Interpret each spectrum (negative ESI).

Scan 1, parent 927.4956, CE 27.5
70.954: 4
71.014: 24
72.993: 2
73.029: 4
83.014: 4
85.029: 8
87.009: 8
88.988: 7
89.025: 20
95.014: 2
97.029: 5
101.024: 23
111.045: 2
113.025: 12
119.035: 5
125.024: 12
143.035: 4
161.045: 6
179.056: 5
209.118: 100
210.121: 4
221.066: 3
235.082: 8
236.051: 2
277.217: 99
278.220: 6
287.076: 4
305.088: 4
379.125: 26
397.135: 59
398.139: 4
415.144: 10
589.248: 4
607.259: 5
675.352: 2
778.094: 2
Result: Best ion formula, uncertain: C47H75O18-.
Peak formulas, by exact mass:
- 71.014: C3H3O2-
- 85.029: C4H5O2-
- 87.009: C3H3O3-
- 88.988: C2HO4-
- 89.025: C3H5O3-
- 97.029: C5H5O2-
- 101.024: C4H5O3-
- 113.025: C5H5O3-
- 119.035: C4H7O4-
- 125.024: C6H5O3-
- 161.045: C6H9O5-
- 179.056: C6H11O6-
- 209.118: C12H17O3-
- 235.082: C9H15O7-
- 277.217: C18H29O2-
- 305.088: C12H17O9-
- 379.125: C15H23O11-
- 397.135: C15H25O12-

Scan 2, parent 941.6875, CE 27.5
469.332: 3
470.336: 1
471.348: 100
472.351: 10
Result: Best ion formula, uncertain: C60H93O8-.
Peak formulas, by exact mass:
- 471.348: C30H47O4-

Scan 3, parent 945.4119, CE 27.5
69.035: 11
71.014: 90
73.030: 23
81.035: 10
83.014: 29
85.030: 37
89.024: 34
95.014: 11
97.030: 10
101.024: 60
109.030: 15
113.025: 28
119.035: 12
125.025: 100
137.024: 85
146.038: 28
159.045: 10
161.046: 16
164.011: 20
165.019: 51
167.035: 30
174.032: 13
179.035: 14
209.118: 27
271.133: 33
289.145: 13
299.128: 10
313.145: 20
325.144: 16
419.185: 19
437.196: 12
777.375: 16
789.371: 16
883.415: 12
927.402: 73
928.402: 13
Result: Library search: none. No formula scored well. Precursor loses H2O to 927.402. By mass alone: 165.019 C8H5O4-, 161.046 C6H9O5-, 125.025 C6H5O3-, 113.025 C5H5O3-, 109.030 C6H5O2-, 101.024 C4H5O3-, 97.030 C5H5O2-, 95.014 C5H3O2-, 89.024 C3H5O3-, 85.030 C4H5O2-, 83.014 C4H3O2-, 81.035 C5H5O-, 73.030 C3H5O2-, 71.014 C3H3O2-, 69.035 C4H5O-. Often a marker: 161.046 (hexose fragment), 113.025 (hexuronic acid or hexose fragment), 89.024 (lactate); isomers are possible.

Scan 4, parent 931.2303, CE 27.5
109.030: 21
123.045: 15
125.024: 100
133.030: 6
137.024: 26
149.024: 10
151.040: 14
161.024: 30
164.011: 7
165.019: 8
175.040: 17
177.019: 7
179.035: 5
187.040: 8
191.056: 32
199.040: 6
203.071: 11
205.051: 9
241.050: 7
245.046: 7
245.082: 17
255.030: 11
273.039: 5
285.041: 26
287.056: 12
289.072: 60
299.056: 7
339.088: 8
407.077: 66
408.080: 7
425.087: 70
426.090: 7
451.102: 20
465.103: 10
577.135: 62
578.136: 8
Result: C46H43O21-; most likely C45H42O19 as [M+HCOO]-. No structure assigned.
Peak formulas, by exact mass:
- 109.030: C6H5O2-
- 123.045: C7H7O2-
- 125.024: C6H5O3-
- 133.030: C8H5O2-
- 137.024: C7H5O3-
- 149.024: C8H5O3-
- 151.040: C8H7O3-
- 161.024: C9H5O3-
- 165.019: C8H5O4-
- 175.040: C10H7O3-
- 177.019: C9H5O4-
- 179.035: C9H7O4-
- 187.040: C11H7O3-
- 191.056: C7H11O6-
- 199.040: C12H7O3-
- 203.071: C12H11O3-
- 205.051: C11H9O4-
- 241.050: C14H9O4-
- 245.046: C13H9O5-
- 245.082: C14H13O4-
- 285.041: C15H9O6-
- 287.056: C15H11O6-
- 289.072: C15H13O6-
- 299.056: C16H11O6-
- 339.088: C19H15O6-
- 407.077: C22H15O8-
- 425.087: C22H17O9-
- 465.103: C21H21O12-
- 577.135: C30H25O12-

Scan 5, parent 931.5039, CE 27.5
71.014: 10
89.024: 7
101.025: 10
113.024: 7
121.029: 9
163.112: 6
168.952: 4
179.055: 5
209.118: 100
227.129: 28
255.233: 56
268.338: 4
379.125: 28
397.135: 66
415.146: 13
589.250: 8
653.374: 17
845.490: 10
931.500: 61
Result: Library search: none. No formula scored well. By mass alone: 113.024 C5H5O3-, 101.025 C4H5O3-, 89.024 C3H5O3-, 71.014 C3H3O2-.

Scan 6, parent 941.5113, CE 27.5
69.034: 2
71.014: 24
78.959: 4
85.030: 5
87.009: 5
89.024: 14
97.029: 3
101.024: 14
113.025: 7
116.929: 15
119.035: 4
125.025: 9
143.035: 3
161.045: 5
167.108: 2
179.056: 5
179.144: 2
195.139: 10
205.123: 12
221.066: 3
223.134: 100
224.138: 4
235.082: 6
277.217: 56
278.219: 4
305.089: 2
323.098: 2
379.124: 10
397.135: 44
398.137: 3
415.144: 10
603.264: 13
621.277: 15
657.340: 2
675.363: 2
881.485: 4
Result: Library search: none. No formula scored well. By mass alone: 125.025 C6H5O3-, 113.025 C5H5O3-, 101.024 C4H5O3-, 89.024 C3H5O3-, 71.014 C3H3O2-.

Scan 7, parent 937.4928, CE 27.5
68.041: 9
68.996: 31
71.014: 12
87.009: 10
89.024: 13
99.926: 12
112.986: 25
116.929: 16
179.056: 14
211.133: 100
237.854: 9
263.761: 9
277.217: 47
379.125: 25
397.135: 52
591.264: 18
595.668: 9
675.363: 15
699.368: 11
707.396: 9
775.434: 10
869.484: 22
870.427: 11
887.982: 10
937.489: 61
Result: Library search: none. No formula scored well. By mass alone: 89.024 C3H5O3-, 87.009 C3H3O3-, 71.014 C3H3O2-.

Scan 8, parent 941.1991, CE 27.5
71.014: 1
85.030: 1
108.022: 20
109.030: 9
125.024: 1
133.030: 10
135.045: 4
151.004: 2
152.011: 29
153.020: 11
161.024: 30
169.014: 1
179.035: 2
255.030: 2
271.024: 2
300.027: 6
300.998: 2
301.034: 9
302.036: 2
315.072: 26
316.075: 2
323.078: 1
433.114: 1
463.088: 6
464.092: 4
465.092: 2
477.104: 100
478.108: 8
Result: Best ion formula, uncertain: C43H41O24-.
Peak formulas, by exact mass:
- 108.022: C6H4O2-•
- 109.030: C6H5O2-
- 133.030: C8H5O2-
- 135.045: C8H7O2-
- 152.011: C7H4O4-•
- 153.020: C7H5O4-
- 161.024: C9H5O3-
- 315.072: C13H15O9-
- 463.088: C21H19O12-
- 477.104: C22H21O12-

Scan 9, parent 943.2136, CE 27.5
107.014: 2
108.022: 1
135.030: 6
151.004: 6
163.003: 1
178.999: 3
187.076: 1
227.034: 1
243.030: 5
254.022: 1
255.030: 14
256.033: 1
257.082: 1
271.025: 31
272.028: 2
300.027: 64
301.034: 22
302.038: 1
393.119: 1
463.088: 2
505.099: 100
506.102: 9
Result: C43H43O24-; most likely C43H46O25 as [M-H-H2O]-. No structure assigned.
Peak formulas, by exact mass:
- 135.030: C4H7O5-
- 243.030: C13H7O5-
- 300.027: C15H8O7-•
- 505.099: C23H21O13-

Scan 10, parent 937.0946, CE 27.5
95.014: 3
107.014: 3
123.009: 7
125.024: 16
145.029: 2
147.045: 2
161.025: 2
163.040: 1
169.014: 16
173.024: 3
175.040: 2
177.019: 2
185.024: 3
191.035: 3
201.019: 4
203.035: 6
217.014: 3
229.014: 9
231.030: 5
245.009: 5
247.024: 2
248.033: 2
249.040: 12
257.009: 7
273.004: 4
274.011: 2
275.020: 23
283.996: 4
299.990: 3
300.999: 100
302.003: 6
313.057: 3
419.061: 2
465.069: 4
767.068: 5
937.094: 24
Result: [M-H]- of C41H30O26; a weak lead is Tellimagrandin II, O=C(OC1OC2COC(=O)c3cc(O)c(O)c(O)c3-c3c(cc(O)c(O)c3O)C(=O)OC2C(OC(=O)c2cc(O)c(O)c(O)c2)C1OC(=O)c1cc(O)c(O)c(O)c1)c1cc(O)c(O)c(O)c1 or something close to it. Class: Tannins.
Chance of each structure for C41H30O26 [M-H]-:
- 0.14 Tellimagrandin II, O=C(OC1OC2COC(=O)c3cc(O)c(O)c(O)c3-c3c(cc(O)c(O)c3O)C(=O)OC2C(OC(=O)c2cc(O)c(O)c(O)c2)C1OC(=O)c1cc(O)c(O)c(O)c1)c1cc(O)c(O)c(O)c1
- 0.86 other
Peak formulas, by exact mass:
- 125.024: C6H5O3-
- 169.014: C7H5O5-
- 203.035: C11H7O4-
- 231.030: C12H7O5-
- 249.040: C12H9O6-
- 275.020: C13H7O7-
- 465.069: C20H17O13-
- 937.094: C41H29O26- precursor

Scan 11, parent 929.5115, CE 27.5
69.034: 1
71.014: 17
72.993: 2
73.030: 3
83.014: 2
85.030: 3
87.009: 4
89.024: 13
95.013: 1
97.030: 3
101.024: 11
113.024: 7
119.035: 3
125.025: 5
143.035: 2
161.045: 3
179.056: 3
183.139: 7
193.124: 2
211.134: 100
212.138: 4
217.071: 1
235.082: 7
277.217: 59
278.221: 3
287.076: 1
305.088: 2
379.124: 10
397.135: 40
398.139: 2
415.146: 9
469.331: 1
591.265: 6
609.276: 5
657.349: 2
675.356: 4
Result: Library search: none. No formula scored well. By mass alone: 125.025 C6H5O3-, 113.024 C5H5O3-, 101.024 C4H5O3-, 89.024 C3H5O3-, 71.014 C3H3O2-.

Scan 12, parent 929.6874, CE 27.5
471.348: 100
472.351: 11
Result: Best ion formula, uncertain: C59H93O8-.
Peak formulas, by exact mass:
- 471.348: C30H47O4-

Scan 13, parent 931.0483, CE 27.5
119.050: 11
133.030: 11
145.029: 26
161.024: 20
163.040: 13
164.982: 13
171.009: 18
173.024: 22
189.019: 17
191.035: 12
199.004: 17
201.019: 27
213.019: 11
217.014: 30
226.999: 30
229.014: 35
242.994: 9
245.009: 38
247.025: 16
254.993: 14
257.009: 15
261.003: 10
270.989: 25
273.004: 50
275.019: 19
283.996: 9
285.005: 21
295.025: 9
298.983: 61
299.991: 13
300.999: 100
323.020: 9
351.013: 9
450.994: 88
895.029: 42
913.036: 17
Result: C41H23O26-; most likely C41H24O26 as [M-H]-. No structure assigned.
Peak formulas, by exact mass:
- 133.030: C8H5O2-
- 145.029: C9H5O2-
- 161.024: C9H5O3-
- 163.040: C9H7O3-
- 191.035: C10H7O4-
- 247.025: C12H7O6-

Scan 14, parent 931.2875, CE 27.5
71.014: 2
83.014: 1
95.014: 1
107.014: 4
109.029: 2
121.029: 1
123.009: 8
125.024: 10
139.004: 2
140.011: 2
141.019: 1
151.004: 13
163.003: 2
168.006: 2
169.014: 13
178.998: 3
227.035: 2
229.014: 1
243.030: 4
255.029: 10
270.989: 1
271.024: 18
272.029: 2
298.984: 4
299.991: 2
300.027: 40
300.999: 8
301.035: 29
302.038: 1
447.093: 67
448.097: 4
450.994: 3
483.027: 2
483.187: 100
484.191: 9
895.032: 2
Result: Best ion formula, uncertain: C44H51O22-.
Peak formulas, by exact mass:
- 125.024: C6H5O3-
- 169.014: C7H5O5-
- 300.027: C15H8O7-•
- 301.035: C15H9O7-
- 447.093: C21H19O11-
- 483.187: C23H31O11-

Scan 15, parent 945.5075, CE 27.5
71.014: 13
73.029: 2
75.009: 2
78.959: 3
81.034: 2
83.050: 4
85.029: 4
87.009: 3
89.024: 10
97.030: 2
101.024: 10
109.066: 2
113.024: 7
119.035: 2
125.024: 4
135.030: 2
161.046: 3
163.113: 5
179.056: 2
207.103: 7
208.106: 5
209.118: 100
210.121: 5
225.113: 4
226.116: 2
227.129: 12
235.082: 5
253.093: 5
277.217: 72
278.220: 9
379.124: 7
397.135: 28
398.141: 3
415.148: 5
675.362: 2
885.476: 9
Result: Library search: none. No formula scored well. By mass alone: 113.024 C5H5O3-, 101.024 C4H5O3-, 89.024 C3H5O3-, 71.014 C3H3O2-.

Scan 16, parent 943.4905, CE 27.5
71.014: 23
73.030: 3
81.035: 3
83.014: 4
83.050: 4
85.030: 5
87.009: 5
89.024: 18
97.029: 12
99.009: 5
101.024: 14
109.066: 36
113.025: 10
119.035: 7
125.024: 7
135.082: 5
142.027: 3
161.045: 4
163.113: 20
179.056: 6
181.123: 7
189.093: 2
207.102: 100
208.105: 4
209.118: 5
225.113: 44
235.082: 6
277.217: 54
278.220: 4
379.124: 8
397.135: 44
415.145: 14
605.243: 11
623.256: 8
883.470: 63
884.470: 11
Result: Best ion formula, uncertain: C47H75O19-.
Peak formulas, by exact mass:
- 71.014: C3H3O2-
- 85.030: C4H5O2-
- 87.009: C3H3O3-
- 89.024: C3H5O3-
- 97.029: C5H5O2-
- 99.009: C4H3O3-
- 101.024: C4H5O3-
- 109.066: C7H9O-
- 113.025: C5H5O3-
- 119.035: C4H7O4-
- 125.024: C6H5O3-
- 135.082: C9H11O-
- 163.113: C11H15O-
- 179.056: C6H11O6-
- 181.123: C11H17O2-
- 207.102: C12H15O3-
- 209.118: C12H17O3-
- 225.113: C12H17O4-
- 277.217: C18H29O2-
- 397.135: C15H25O12-
- 623.256: C27H43O16-
- 883.470: C45H71O17- loss of C2H4O2

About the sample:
Source given for the study: Rosa multiflora
Mass spectrometer: Q Exactive
Dataset: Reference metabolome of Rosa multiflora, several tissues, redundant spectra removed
